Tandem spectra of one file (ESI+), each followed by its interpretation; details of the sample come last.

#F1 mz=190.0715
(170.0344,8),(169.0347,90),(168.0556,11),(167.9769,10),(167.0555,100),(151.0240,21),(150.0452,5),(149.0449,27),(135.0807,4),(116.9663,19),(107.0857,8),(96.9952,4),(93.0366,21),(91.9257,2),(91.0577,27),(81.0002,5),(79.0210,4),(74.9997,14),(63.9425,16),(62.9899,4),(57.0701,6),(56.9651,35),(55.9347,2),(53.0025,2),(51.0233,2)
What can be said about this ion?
Reads as siloxane background ion. A better scan would help confirm this. Confidence 0.93. Observed at 6.6 min.

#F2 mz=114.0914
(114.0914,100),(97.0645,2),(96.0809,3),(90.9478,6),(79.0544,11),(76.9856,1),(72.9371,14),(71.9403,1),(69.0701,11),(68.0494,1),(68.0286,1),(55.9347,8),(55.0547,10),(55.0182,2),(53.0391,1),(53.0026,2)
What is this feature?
Main product ions: 79.0544 C6H7+, 69.0701 C5H9+, 55.0547 C4H7+. The ion is C6H12NO+. Confidence 1.00. Observed at 6.6 min.

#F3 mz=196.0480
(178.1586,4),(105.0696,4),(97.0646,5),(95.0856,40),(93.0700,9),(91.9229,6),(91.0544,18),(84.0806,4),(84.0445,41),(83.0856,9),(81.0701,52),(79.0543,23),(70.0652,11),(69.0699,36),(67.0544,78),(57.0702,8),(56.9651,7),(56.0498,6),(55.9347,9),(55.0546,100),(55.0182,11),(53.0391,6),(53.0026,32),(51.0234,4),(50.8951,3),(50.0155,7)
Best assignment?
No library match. Formula: undetermined. By mass alone: 91.0544 C7H7+, 84.0445 C4H6NO+, 56.0498 C3H6N+, 55.0182 C3H3O+, 53.0391 C4H5+. Observed at 6.6 min.

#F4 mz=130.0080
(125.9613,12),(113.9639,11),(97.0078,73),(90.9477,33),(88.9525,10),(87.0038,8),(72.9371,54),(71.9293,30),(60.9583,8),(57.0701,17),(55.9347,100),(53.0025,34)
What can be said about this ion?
Reads as inorganic or metal-containing ion. Confidence 0.80. Observed at 6.6 min.

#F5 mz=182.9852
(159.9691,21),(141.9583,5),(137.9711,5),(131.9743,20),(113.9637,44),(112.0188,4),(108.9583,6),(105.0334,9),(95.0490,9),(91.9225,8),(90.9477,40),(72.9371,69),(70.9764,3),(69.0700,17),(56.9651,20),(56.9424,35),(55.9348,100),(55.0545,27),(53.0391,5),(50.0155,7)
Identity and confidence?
Reads as inorganic or metal-containing ion. Confidence 0.80. Observed at 6.7 min.

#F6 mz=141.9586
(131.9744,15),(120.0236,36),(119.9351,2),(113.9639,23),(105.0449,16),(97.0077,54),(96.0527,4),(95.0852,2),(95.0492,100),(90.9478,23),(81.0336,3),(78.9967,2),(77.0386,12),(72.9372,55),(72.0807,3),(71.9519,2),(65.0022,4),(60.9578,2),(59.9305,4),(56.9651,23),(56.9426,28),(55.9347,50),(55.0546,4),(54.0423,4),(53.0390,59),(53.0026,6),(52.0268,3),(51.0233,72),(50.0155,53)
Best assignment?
Reads as iron adduct ion (FeC3H4NO2+). Confidence 0.97. Observed at 6.7 min.

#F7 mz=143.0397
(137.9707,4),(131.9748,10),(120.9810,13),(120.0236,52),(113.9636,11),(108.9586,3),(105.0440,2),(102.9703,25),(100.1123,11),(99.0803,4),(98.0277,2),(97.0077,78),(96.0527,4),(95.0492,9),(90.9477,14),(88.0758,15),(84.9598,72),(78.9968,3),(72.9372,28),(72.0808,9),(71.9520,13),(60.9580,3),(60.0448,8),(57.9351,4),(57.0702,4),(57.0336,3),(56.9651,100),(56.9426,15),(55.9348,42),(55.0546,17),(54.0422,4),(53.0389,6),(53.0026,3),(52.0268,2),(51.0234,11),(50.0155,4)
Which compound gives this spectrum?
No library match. Formula: undetermined. By mass alone: 95.0492 C6H7O+. Observed at 6.7 min.

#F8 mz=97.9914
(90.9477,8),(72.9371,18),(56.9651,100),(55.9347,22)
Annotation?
Reads as inorganic or metal-containing ion. Confidence 0.80. Observed at 6.7 min.

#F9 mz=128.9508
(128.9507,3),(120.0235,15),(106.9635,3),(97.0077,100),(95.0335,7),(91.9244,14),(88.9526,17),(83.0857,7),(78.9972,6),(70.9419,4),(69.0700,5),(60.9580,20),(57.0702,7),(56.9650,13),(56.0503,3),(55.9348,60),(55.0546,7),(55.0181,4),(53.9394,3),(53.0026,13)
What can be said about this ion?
Reads as iron adduct ion (FeC2H3NO2+). Confidence 0.97. Observed at 6.7 min.

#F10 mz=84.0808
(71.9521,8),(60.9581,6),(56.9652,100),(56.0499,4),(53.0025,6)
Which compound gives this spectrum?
The ion is C5H10N+. A better scan would help confirm this. Much of the strong signal is not assigned to this ion. Observed at 6.7 min.

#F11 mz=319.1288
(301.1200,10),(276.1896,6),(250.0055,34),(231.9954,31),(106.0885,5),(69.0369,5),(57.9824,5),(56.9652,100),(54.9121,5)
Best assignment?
Ion formula probably C16H19N2O5+. Another ion of the same compound would help confirm this. Much of the strong signal is not assigned to this ion. Observed at 6.7 min.

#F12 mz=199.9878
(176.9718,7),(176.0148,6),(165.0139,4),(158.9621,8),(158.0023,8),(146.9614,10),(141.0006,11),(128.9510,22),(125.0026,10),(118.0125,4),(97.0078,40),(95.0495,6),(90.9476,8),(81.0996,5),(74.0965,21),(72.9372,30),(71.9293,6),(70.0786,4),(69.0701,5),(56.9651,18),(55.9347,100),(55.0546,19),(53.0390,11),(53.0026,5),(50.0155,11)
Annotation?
Reads as iron adduct ion (FeC5H8N2O3+). Confidence 0.50. Observed at 6.7 min.

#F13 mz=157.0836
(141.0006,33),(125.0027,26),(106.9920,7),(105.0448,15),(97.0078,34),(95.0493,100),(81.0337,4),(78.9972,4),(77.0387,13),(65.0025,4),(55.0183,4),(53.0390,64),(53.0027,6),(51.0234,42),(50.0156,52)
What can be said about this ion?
Ion formula probably C6H14NaO3+. The call may need more than this one scan. Observed at 6.7 min.

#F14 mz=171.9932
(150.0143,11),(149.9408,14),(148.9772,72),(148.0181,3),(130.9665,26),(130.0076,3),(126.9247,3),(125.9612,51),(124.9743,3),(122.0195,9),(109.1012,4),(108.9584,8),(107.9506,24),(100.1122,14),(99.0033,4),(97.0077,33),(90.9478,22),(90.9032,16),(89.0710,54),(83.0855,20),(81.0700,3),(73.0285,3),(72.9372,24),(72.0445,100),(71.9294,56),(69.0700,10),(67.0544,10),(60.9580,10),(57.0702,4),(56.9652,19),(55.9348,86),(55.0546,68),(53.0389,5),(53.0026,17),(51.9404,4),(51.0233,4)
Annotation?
Reads as inorganic or metal-containing ion. Confidence 0.80. Observed at 6.7 min.

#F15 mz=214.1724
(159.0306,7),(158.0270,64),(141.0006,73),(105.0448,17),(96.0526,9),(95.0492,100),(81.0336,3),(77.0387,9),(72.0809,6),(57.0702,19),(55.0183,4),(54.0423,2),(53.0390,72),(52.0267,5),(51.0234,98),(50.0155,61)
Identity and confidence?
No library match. Formula: undetermined. Observed at 6.7 min.

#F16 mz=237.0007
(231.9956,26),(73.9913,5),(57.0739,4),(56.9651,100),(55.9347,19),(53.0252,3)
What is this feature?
Reads as inorganic or metal-containing ion. Confidence 0.80. Observed at 6.7 min.

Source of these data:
Organism or sample type: Homo sapiens
Acquired on: Q Exactive
Run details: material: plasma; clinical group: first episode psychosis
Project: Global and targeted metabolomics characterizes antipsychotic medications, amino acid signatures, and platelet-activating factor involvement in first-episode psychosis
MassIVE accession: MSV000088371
